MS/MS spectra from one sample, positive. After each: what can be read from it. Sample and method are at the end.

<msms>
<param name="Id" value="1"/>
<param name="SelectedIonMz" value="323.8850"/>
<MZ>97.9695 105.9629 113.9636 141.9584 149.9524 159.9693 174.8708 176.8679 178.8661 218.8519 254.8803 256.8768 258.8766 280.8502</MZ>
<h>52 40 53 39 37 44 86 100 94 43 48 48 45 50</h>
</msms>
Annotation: Likely inorganic or metal-containing ion. Estimated probability 0.65. RT 14 s.

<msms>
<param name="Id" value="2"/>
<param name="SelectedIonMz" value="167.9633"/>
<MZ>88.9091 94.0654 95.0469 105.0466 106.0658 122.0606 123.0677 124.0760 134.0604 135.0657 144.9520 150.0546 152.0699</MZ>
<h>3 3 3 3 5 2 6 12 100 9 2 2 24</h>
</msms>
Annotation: Unknown. RT 15 s.

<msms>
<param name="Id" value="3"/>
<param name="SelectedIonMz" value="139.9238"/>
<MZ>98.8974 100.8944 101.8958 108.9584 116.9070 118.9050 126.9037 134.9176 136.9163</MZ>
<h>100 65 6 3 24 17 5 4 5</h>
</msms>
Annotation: Likely inorganic or metal-containing ion. Estimated probability 0.65. RT 15 s.

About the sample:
Source given for the study: food metagenome
Mass spectrometer: maXis
Extract: ethanol
Method: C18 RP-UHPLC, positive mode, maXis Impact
Title: GFOP - Food - Plate8 normalLQ
Repository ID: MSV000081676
